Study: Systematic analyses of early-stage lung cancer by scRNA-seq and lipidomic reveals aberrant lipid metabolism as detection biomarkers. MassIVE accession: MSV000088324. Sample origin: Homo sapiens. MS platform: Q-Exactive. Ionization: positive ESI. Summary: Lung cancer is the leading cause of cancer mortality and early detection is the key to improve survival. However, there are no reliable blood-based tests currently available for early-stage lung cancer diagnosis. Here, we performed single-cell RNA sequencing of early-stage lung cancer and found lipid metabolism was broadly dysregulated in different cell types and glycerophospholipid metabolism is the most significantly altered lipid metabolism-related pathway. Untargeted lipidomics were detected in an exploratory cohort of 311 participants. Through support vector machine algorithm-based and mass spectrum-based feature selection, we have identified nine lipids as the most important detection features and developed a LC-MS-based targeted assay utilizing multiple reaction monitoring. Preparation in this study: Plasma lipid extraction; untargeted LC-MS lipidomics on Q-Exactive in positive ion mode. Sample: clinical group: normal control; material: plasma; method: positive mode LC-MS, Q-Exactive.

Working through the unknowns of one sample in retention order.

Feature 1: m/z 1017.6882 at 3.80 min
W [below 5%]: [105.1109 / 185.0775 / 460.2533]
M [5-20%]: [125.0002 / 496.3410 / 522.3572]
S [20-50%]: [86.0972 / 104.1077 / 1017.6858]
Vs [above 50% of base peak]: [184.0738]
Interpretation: Small ions: 104.1077 C5H14NO+, 86.0972 C5H12N+.

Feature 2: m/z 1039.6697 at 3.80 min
W [below 5%]: [81.0708 / 83.0865 / 95.0863 [C7H11+] / 545.3444]
M [5-20%]: [91.9322 / 184.0742 / 313.2747 [C19H37O3+] / 339.2892 [C21H39O3+] / 460.2559 / 486.2715 / 519.3294]
S [20-50%]: [86.0972 [C5H12N+] / 459.2491 / 485.2650 / 518.3234 / 544.3387]
Vs [above 50% of base peak]: [104.1076 [C5H14NO+] / 146.9821 / 1039.6722 [C52H101N2O14P2+ (precursor)]]
Interpretation: Probably LPC 18:2, C26H50NO7P, as [2M+H]+. This ion alone may not settle the call.

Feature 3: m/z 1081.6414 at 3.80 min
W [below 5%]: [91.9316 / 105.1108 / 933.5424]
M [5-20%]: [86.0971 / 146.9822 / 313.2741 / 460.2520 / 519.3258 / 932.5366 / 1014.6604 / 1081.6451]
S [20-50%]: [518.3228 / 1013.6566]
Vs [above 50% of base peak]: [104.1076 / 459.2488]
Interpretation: Small ions: 104.1076 C5H14NO+, 86.0971 C5H12N+.

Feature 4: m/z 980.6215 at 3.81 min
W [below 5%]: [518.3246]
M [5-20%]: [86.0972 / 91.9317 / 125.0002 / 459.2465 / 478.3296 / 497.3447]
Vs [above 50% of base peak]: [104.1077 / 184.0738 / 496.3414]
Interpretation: Small ions: 104.1077 C5H14NO+, 86.0972 C5H12N+.

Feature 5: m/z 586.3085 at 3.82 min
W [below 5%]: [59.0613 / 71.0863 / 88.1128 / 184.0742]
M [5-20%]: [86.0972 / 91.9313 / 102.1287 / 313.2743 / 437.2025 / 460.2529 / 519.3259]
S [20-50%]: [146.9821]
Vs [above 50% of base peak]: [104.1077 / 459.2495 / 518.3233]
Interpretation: Small ions: 104.1077 C5H14NO+, 102.1287 C6H16N+, 86.0972 C5H12N+.

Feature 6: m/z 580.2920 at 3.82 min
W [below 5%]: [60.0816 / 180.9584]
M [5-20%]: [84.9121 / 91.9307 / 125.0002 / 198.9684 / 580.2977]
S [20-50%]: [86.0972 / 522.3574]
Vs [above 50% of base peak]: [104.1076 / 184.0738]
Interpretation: Candidate ion formulas, none certain: C28H47NNaO8S+ 0.11. Small ions: 104.1076 C5H14NO+, 86.0972 C5H12N+.

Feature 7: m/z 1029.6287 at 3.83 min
W [below 5%]: [105.1109]
M [5-20%]: [86.0971 [C5H12N+] / 91.9294 / 184.0738 / 475.2223 / 518.3224 / 535.2995 / 1029.6340 [C48H100KN2O14P2+ (precursor)]]
Vs [above 50% of base peak]: [104.1076 [C5H14NO+] / 534.2971]
Interpretation: Best ion formula, uncertain: C48H100KN2O14P2+. This ion alone may not settle the call.

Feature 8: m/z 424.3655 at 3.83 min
W [below 5%]: [89.1160 / 177.1124]
M [5-20%]: [59.0613 / 85.0292 [C4H5O2+] / 133.0864]
S [20-50%]: [89.0605 / 239.1495 [C10H23O6+]]
Vs [above 50% of base peak]: [88.1129]
Interpretation: Best ion formula, uncertain: C22H50NO6+. Likely class: Organooxygen compounds.

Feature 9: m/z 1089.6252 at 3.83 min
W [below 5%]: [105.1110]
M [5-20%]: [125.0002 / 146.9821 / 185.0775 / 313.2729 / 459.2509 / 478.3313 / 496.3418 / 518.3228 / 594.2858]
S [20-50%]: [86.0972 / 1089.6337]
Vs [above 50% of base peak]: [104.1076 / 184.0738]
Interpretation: Small ions: 104.1076 C5H14NO+, 86.0972 C5H12N+.

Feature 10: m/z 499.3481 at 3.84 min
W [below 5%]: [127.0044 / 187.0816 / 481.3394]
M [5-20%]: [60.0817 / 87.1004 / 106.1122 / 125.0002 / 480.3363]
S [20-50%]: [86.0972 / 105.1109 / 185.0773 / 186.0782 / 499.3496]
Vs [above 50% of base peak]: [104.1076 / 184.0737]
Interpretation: Candidate ion formulas, none certain: C23H52N2O7P+ 0.09. Small ions: 104.1076 C5H14NO+, 86.0972 C5H12N+, 60.0817 C3H10N+.

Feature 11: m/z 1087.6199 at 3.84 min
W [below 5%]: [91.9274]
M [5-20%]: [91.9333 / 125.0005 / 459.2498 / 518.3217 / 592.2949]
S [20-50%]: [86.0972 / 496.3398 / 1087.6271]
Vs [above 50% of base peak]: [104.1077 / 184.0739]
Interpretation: Small ions: 104.1077 C5H14NO+, 86.0972 C5H12N+.

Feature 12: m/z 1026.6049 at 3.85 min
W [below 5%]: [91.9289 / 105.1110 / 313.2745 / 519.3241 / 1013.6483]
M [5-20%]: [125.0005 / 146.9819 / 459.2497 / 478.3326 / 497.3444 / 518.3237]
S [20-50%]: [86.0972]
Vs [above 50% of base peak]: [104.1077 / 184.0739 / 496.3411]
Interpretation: Small ions: 104.1077 C5H14NO+, 86.0972 C5H12N+.

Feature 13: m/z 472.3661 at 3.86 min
W [below 5%]: [135.0809 / 177.1122 / 472.3627 [C26H50NO6+ (precursor)]]
M [5-20%]: [59.0614 / 88.1125 / 91.9322 / 93.0705 [C7H9+] / 147.0808 [C10H11O+] / 209.1175 [C12H17O3+] / 261.2223 / 305.2465 / 316.1837]
S [20-50%]: [57.0709 [C4H9+] / 71.0864 [C5H11+] / 85.1020 [C6H13+] / 133.0865 / 165.0916 [C10H13O2+] / 456.3408]
Vs [above 50% of base peak]: [89.0605 / 121.0653 [C8H9O+] / 315.1808 [C16H27O6+] / 455.3379 [C26H47O6+]]
Interpretation: C26H50NO6+; most likely C26H46O6 as [M+NH4]+. No structure assigned.

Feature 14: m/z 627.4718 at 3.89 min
W [below 5%]: [73.0292 [C3H5O2+] / 88.1126 / 91.9311 / 105.1108 / 478.3292]
M [5-20%]: [60.0816 [C3H10N+] / 89.0602 / 125.0003 [C2H6O4P+] / 133.0867 / 497.3431]
S [20-50%]: [86.0971 [C5H12N+]]
Vs [above 50% of base peak]: [104.1076 [C5H14NO+] / 132.9053 / 184.0737 / 496.3416 [C24H51NO7P+]]
Interpretation: C31H68N2O8P+; most likely C31H64NO8P as [M+NH4]+. No structure assigned. Likely class: Glycerophospholipids.
Ranked candidates for C31H64NO8P [M+NH4]+: CCCCCCCCCCCCCCCC(=O)OCC(COP(=O)([O-])OCC[N+](C)(C)C)OC(O)CCCCCC (in silico) (7%) | CCCCCCCCCCCCCCCC(=O)OCC(COP(=O)([O-])OCC[N+](C)(C)C)OCCCCCCCO (in silico) (6%) | something else (87%)

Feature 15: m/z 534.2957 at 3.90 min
W [below 5%]: [105.1105 / 120.0896 / 476.2281]
M [5-20%]: [119.0861 [C9H11+] / 475.2235 [C21H41KO7P+]]
S [20-50%]: [86.0972 [C5H12N+] / 534.2971 [C24H50KNO7P+ (precursor)]]
Vs [above 50% of base peak]: [104.1077 [C5H14NO+]]
Interpretation: Probably LPC 16:0, C24H50NO7P, as [M+K]+.

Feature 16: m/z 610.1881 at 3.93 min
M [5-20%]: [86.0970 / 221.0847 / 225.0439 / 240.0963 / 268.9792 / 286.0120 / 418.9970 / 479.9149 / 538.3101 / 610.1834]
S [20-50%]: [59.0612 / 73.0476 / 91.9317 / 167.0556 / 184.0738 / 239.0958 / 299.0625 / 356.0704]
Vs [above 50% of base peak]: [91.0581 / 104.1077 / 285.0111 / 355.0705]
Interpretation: Likely siloxane background ion.

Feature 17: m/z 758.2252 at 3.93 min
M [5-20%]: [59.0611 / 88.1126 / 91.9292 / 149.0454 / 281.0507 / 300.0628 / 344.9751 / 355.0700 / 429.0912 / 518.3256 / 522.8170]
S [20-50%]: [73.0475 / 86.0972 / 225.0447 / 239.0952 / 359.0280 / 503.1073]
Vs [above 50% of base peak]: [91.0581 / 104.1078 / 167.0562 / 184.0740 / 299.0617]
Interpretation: Small ions: 104.1078 C5H14NO+, 88.1126 C5H14N+, 86.0972 C5H12N+, 59.0611 C2H7N2+.

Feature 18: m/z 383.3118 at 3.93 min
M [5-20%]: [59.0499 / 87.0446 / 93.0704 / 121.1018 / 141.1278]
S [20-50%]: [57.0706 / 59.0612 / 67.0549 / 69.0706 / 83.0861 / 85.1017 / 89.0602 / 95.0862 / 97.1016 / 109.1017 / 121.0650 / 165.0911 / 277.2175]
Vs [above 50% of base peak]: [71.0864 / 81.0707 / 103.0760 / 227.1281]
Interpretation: Small ions: 121.1018 C9H13+, 109.1017 C8H13+, 97.1016 C7H13+, 95.0862 C7H11+, 93.0704 C7H9+, 89.0602 C4H9O2+, 87.0446 C4H7O2+, 85.1017 C6H13+, 83.0861 C6H11+, 81.0707 C6H9+, 71.0864 C5H11+, 69.0706 C5H9+, 67.0549 C5H7+, 59.0612 C2H7N2+, 59.0499 C3H7O+, 57.0706 C4H9+.

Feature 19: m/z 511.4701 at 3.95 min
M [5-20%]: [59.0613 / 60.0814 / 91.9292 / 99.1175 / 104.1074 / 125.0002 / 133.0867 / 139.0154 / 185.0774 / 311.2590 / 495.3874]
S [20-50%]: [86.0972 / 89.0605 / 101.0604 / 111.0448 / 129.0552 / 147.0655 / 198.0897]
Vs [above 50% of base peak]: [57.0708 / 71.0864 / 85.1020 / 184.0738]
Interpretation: Small ions: 104.1074 C5H14NO+, 99.1175 C7H15+, 89.0605 C4H9O2+, 86.0972 C5H12N+, 85.1020 C6H13+, 71.0864 C5H11+, 60.0814 C3H10N+, 59.0613 C2H7N2+, 57.0708 C4H9+.

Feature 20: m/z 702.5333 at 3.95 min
W [below 5%]: [57.0707 / 65.0010 / 85.1022 [C6H13+] / 155.0723 / 165.9644 / 356.1061]
M [5-20%]: [71.0862 [C5H11+] / 87.0442 [C4H7O2+] / 91.9270 / 104.1076 / 177.1132 [C8H17O4+] / 184.0735 / 356.2964 [C24H38NO+] / 504.3115 / 555.8798]
S [20-50%]: [59.0611 / 91.9332 / 503.3094 [C22H47O12+] / 702.5359 [C35H76NO12+ (precursor)]]
Vs [above 50% of base peak]: [89.0604 [C4H9O2+] / 133.0864 [C6H13O3+]]
Interpretation: [M+NH4]+ of C35H72O12; a weak lead is CCCCCCCCCCCCCOCCOCCOCCOCCOCCOCCOCCOCCOCCOCCOCCO or something close to it. A better scan would help confirm this.
Ranked candidates for C35H72O12 [M+NH4]+: CCCCCCCCCCCCCOCCOCCOCCOCCOCCOCCOCCOCCOCCOCCOCCO (37%) | CC(C)CCCCCCCCCCOCCOCCOCCOCCOCCOCCOCCOCCOCCOCCOCCO (3%) | something else (60%)

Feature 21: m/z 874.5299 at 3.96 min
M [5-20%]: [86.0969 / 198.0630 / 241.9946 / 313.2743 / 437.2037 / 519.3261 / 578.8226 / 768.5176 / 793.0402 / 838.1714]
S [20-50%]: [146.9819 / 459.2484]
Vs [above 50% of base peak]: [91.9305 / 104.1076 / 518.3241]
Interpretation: Small ions: 104.1076 C5H14NO+, 86.0969 C5H12N+.

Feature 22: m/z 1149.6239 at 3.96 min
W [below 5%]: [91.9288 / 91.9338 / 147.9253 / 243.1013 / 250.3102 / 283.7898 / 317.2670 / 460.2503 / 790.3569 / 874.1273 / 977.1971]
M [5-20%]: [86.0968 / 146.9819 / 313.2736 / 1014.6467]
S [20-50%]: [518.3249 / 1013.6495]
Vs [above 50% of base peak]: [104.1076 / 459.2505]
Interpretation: Small ions: 104.1076 C5H14NO+, 86.0968 C5H12N+.
